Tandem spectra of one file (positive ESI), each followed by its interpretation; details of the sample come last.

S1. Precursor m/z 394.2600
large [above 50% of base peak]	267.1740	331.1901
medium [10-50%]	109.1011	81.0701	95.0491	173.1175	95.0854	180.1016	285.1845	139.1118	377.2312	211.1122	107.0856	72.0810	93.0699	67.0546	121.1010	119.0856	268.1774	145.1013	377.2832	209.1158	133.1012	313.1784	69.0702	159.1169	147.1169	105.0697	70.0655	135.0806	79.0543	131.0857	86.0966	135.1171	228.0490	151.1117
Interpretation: Ion formula probably C22H36NO5+. Retention 204 s.
Peak formulas, by exact mass: 67.0546 = C5H7+; 69.0702 = C5H9+; 79.0543 = C6H7+; 81.0701 = C6H9+; 93.0699 = C7H9+; 95.0491 = C6H7O+; 95.0854 = C7H11+; 105.0697 = C8H9+; 107.0856 = C8H11+; 109.1011 = C8H13+; 119.0856 = C9H11+; 131.0857 = C10H11+; 135.0806 = C9H11O+; 135.1171 = C10H15+; 139.1118 = C9H15O+; 145.1013 = C11H13+; 151.1117 = C10H15O+; 159.1169 = C12H15+; 173.1175 = C9H17O3+; 180.1016 = C10H14NO2+; 209.1158 = C12H17O3+; 211.1122 = C15H15O+; 267.1740 = C19H23O+; 285.1845 = C19H25O2+; 313.1784 = C20H25O3+; 331.1901 = C20H27O4+; 377.2312 = C22H33O5+

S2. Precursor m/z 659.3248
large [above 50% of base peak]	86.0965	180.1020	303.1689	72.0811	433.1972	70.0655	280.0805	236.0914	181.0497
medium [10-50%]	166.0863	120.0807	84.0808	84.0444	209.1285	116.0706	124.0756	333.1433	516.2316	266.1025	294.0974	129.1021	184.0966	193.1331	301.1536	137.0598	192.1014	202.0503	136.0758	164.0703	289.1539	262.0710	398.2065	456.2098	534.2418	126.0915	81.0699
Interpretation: Small ions: 120.0807 C8H10N+, 116.0706 C5H10NO2+, 86.0965 C5H12N+, 84.0808 C5H10N+, 84.0444 C4H6NO+, 81.0699 C6H9+, 72.0811 C4H10N+, 70.0655 C4H8N+. Often a marker: 120.0807 (phenylalanine immonium), 86.0965 (leucine or isoleucine immonium), 84.0808 (lysine or pipecolate immonium); isomers are possible. Retention 201 s.

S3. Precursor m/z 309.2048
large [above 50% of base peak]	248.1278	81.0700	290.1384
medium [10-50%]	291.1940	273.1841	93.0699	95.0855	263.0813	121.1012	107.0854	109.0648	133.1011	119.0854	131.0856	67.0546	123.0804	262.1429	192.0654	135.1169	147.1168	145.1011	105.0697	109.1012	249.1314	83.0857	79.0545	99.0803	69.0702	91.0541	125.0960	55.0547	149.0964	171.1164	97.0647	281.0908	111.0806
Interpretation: Ion formula probably C18H29O4+. Retention 207 s.
Peak formulas, by exact mass: 55.0547 = C4H7+; 67.0546 = C5H7+; 69.0702 = C5H9+; 79.0545 = C6H7+; 81.0700 = C6H9+; 83.0857 = C6H11+; 91.0541 = C7H7+; 93.0699 = C7H9+; 95.0855 = C7H11+; 97.0647 = C6H9O+; 99.0803 = C6H11O+; 105.0697 = C8H9+; 107.0854 = C8H11+; 109.0648 = C7H9O+; 109.1012 = C8H13+; 111.0806 = C7H11O+; 119.0854 = C9H11+; 123.0804 = C8H11O+; 125.0960 = C8H13O+; 131.0856 = C10H11+; 135.1169 = C10H15+; 145.1011 = C11H13+; 149.0964 = C10H13O+; 273.1841 = C18H25O2+; 291.1940 = C18H27O3+

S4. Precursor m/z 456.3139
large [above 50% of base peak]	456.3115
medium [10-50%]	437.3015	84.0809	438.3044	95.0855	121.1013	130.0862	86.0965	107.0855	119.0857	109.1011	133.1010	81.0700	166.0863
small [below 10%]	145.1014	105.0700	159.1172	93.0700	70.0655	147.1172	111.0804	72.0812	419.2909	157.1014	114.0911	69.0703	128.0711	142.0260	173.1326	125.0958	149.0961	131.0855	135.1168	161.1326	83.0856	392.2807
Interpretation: Small ions: 173.1326 C13H17+, 161.1326 C12H17+, 159.1172 C12H15+, 157.1014 C12H13+, 145.1014 C11H13+, 135.1168 C10H15+, 131.0855 C10H11+, 128.0711 C6H10NO2+, 119.0857 C9H11+, 109.1011 C8H13+, 107.0855 C8H11+, 105.0700 C8H9+, 95.0855 C7H11+, 93.0700 C7H9+, 86.0965 C5H12N+, 84.0809 C5H10N+, 83.0856 C6H11+, 81.0700 C6H9+, 72.0812 C4H10N+, 70.0655 C4H8N+, 69.0703 C5H9+. Often a marker: 86.0965 (leucine or isoleucine immonium), 84.0809 (lysine or pipecolate immonium), 70.0655 (proline immonium); isomers are possible. Retention 193 s.

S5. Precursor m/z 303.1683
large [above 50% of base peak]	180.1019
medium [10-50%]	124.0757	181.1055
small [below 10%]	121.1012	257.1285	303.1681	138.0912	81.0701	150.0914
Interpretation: Ion formula probably C17H23N2O3+. Retention 186 s.
Peak formulas, by exact mass: 124.0757 = C7H10NO+; 180.1019 = C10H14NO2+; 257.1285 = C15H17N2O2+; 303.1681 = C17H23N2O3+ (precursor)

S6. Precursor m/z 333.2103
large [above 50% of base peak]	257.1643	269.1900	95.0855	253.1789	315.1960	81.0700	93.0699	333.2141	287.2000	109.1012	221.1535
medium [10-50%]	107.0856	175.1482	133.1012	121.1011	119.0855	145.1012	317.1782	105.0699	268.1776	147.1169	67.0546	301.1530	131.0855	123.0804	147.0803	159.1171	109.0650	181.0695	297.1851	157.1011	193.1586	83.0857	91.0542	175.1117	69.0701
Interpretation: Small ions: 159.1171 C12H15+, 157.1011 C12H13+, 145.1012 C11H13+, 131.0855 C10H11+, 119.0855 C9H11+, 109.1012 C8H13+, 107.0856 C8H11+, 105.0699 C8H9+, 95.0855 C7H11+, 93.0699 C7H9+, 91.0542 C7H7+, 83.0857 C6H11+, 81.0700 C6H9+, 69.0701 C5H9+, 67.0546 C5H7+. Often a marker: 91.0542 (benzyl or tropylium); isomers are possible. Retention 201 s.

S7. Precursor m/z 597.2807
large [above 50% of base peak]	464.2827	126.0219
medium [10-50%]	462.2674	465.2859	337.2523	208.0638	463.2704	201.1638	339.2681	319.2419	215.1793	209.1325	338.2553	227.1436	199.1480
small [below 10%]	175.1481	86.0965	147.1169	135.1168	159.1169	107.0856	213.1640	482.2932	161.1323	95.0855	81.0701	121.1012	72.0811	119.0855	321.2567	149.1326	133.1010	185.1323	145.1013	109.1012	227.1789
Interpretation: Small ions: 161.1323 C12H17+, 159.1169 C12H15+, 149.1326 C11H17+, 145.1013 C11H13+, 135.1168 C10H15+, 119.0855 C9H11+, 109.1012 C8H13+, 107.0856 C8H11+, 95.0855 C7H11+, 86.0965 C5H12N+, 81.0701 C6H9+, 72.0811 C4H10N+. Retention 209 s.

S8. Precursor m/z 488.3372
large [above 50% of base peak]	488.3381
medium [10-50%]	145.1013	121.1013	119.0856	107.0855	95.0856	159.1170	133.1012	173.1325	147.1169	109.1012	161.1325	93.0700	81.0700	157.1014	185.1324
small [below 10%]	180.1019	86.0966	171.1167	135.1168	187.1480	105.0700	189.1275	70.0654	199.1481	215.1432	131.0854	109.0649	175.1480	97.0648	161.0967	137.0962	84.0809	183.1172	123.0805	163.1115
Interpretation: Ion formula probably C29H46NO5+. Retention 193 s.
Peak formulas, by exact mass: 70.0654 = C4H8N+; 81.0700 = C6H9+; 84.0809 = C5H10N+; 86.0966 = C5H12N+; 93.0700 = C7H9+; 95.0856 = C7H11+; 97.0648 = C6H9O+; 105.0700 = C8H9+; 107.0855 = C8H11+; 109.0649 = C7H9O+; 109.1012 = C8H13+; 119.0856 = C9H11+; 123.0805 = C8H11O+; 131.0854 = C10H11+; 135.1168 = C10H15+; 137.0962 = C9H13O+; 145.1013 = C11H13+; 157.1014 = C12H13+; 159.1170 = C12H15+; 161.0967 = C11H13O+; 161.1325 = C12H17+; 163.1115 = C11H15O+; 171.1167 = C13H15+; 173.1325 = C13H17+; 175.1480 = C13H19+; 180.1019 = C10H14NO2+; 183.1172 = C14H15+; 185.1324 = C14H17+; 187.1480 = C14H19+; 189.1275 = C13H17O+; 199.1481 = C15H19+; 215.1432 = C15H19O+; 488.3381 = C29H46NO5+ (precursor)

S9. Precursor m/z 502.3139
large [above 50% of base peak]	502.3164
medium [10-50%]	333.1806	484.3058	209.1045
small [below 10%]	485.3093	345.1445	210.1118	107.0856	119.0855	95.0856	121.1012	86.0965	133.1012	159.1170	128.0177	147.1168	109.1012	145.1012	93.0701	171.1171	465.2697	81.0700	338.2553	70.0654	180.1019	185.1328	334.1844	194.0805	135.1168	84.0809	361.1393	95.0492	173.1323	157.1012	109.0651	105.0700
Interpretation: Losses from the precursor: H2O to 484.3058. Small ions: 173.1323 C13H17+, 171.1171 C13H15+, 159.1170 C12H15+, 157.1012 C12H13+, 145.1012 C11H13+, 135.1168 C10H15+, 119.0855 C9H11+, 109.1012 C8H13+, 107.0856 C8H11+, 105.0700 C8H9+, 95.0856 C7H11+, 93.0701 C7H9+, 86.0965 C5H12N+, 84.0809 C5H10N+, 81.0700 C6H9+, 70.0654 C4H8N+. Often a marker: 86.0965 (leucine or isoleucine immonium), 70.0654 (proline immonium); isomers are possible. Retention 191 s.

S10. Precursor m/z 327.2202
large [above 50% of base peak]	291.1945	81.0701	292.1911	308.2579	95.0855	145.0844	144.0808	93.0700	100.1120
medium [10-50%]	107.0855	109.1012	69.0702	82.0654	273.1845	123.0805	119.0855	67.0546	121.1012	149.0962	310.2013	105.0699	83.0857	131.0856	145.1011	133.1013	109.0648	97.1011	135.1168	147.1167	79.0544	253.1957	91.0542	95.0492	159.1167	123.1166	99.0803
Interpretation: Small ions: 144.0808 C10H10N+, 135.1168 C10H15+, 123.1166 C9H15+, 119.0855 C9H11+, 109.1012 C8H13+, 107.0855 C8H11+, 105.0699 C8H9+, 100.1120 C6H14N+, 97.1011 C7H13+, 95.0855 C7H11+, 93.0700 C7H9+, 91.0542 C7H7+, 83.0857 C6H11+, 82.0654 C5H8N+, 81.0701 C6H9+, 79.0544 C6H7+, 69.0702 C5H9+, 67.0546 C5H7+. Often a marker: 91.0542 (benzyl or tropylium); isomers are possible. Retention 198 s.

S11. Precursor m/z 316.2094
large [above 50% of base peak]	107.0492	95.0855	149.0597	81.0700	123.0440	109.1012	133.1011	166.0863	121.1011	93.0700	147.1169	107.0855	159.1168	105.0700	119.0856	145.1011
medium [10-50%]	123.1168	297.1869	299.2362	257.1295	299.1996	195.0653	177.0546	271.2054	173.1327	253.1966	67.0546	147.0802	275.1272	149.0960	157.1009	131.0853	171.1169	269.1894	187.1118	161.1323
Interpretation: Candidate ion formulas, none certain: C16H30NO5+ 0.18. Small ions: 173.1327 C13H17+, 171.1169 C13H15+, 161.1323 C12H17+, 159.1168 C12H15+, 157.1009 C12H13+, 145.1011 C11H13+, 131.0853 C10H11+, 123.1168 C9H15+, 119.0856 C9H11+, 109.1012 C8H13+, 107.0855 C8H11+, 105.0700 C8H9+, 95.0855 C7H11+, 93.0700 C7H9+, 81.0700 C6H9+, 67.0546 C5H7+. Retention 191 s.

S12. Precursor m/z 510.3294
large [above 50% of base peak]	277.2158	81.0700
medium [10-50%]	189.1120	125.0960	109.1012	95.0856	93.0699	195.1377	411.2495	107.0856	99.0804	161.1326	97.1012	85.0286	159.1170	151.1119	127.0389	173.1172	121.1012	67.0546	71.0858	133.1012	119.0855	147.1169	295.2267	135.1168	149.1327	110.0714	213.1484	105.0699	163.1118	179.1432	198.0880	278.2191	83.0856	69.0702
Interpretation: Likely formula C24H44O10 ([M+NH4]+, ion C24H48NO10+). Retention 207 s.
Peak formulas, by exact mass: 67.0546 = C5H7+; 69.0702 = C5H9+; 71.0858 = C5H11+; 81.0700 = C6H9+; 83.0856 = C6H11+; 85.0286 = C4H5O2+; 93.0699 = C7H9+; 95.0856 = C7H11+; 97.1012 = C7H13+; 99.0804 = C6H11O+; 105.0699 = C8H9+; 107.0856 = C8H11+; 109.1012 = C8H13+; 119.0855 = C9H11+; 125.0960 = C8H13O+; 127.0389 = C6H7O3+; 135.1168 = C10H15+; 149.1327 = C11H17+; 151.1119 = C10H15O+; 159.1170 = C12H15+; 161.1326 = C12H17+; 163.1118 = C11H15O+; 173.1172 = C9H17O3+; 179.1432 = C12H19O+; 189.1120 = C9H17O4+; 195.1377 = C12H19O2+; 198.0880 = C10H14O4+•; 213.1484 = C12H21O3+; 277.2158 = C18H29O2+

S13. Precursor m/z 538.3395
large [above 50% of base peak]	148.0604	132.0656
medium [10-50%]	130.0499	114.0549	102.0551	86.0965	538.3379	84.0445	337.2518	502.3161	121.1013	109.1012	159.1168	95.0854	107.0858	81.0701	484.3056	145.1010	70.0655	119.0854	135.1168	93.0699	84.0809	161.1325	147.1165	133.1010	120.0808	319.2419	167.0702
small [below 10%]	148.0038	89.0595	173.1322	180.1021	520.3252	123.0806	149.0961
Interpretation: Likely formula C29H47NO8 ([M+H]+, ion C29H48NO8+). Class: Steroids and steroid derivatives. A better scan would help confirm this. Retention 205 s.
Peak formulas, by exact mass: 70.0655 = C4H8N+; 81.0701 = C6H9+; 84.0445 = C4H6NO+; 84.0809 = C5H10N+; 86.0965 = C5H12N+; 93.0699 = C7H9+; 95.0854 = C7H11+; 102.0551 = C4H8NO2+; 107.0858 = C8H11+; 109.1012 = C8H13+; 114.0549 = C5H8NO2+; 119.0854 = C9H11+; 120.0808 = C8H10N+; 123.0806 = C8H11O+; 130.0499 = C5H8NO3+; 132.0656 = C5H10NO3+; 135.1168 = C10H15+; 145.1010 = C11H13+; 148.0604 = C5H10NO4+; 149.0961 = C10H13O+; 159.1168 = C12H15+; 161.1325 = C12H17+; 167.0702 = C9H11O3+; 173.1322 = C13H17+; 180.1021 = C10H14NO2+; 484.3056 = C29H42NO5+; 502.3161 = C29H44NO6+; 520.3252 = C29H46NO7+; 538.3379 = C29H48NO8+ (precursor)

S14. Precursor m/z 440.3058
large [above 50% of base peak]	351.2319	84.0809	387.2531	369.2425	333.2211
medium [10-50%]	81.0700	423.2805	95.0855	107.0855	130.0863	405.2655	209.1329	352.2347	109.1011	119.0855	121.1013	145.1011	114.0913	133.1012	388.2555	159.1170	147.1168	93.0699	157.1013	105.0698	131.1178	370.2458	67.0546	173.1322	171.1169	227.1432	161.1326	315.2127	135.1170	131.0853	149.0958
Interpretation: Losses from the precursor: NH3 to 423.2805. Small ions: 173.1322 C13H17+, 171.1169 C13H15+, 161.1326 C12H17+, 159.1170 C12H15+, 157.1013 C12H13+, 145.1011 C11H13+, 135.1170 C10H15+, 131.0853 C10H11+, 119.0855 C9H11+, 109.1011 C8H13+, 107.0855 C8H11+, 105.0698 C8H9+, 95.0855 C7H11+, 93.0699 C7H9+, 84.0809 C5H10N+, 81.0700 C6H9+, 67.0546 C5H7+. Often a marker: 84.0809 (lysine or pipecolate immonium); isomers are possible. Retention 206 s.

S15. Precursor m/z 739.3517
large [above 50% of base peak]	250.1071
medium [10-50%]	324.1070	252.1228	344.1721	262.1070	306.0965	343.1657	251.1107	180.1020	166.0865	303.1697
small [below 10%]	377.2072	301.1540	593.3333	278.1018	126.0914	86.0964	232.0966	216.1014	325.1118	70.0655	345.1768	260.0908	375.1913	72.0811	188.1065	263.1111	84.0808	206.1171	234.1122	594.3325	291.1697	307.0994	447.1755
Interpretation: Small ions: 86.0964 C5H12N+, 70.0655 C4H8N+. Retention 207 s.

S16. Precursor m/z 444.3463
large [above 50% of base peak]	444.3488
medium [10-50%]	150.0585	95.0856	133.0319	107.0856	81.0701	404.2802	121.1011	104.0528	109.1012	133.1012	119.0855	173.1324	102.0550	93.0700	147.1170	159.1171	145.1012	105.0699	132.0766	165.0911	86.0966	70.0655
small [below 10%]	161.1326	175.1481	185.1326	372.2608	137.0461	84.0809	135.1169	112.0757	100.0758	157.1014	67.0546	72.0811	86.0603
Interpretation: Ion formula probably C28H46NO3+. Retention 199 s.
Peak formulas, by exact mass: 67.0546 = C5H7+; 70.0655 = C4H8N+; 72.0811 = C4H10N+; 81.0701 = C6H9+; 84.0809 = C5H10N+; 86.0603 = C4H8NO+; 86.0966 = C5H12N+; 93.0700 = C7H9+; 95.0856 = C7H11+; 100.0758 = C5H10NO+; 102.0550 = C4H8NO2+; 105.0699 = C8H9+; 107.0856 = C8H11+; 109.1012 = C8H13+; 112.0757 = C6H10NO+; 119.0855 = C9H11+; 135.1169 = C10H15+; 137.0461 = C7H7NO2+•; 145.1012 = C11H13+; 157.1014 = C12H13+; 159.1171 = C12H15+; 161.1326 = C12H17+; 165.0911 = C10H13O2+; 173.1324 = C13H17+; 175.1481 = C13H19+; 185.1326 = C14H17+; 444.3488 = C28H46NO3+ (precursor)

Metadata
Species: Mus musculus
Mass spectrometer: Q Exactive
Preparation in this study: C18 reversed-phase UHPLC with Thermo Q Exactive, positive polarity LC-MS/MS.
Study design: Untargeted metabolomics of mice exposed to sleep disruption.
Treatment: sleep disruption (group not specified)
Strain: C57BL/6N
Method: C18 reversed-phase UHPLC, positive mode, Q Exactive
Study: ONR MouseStudy
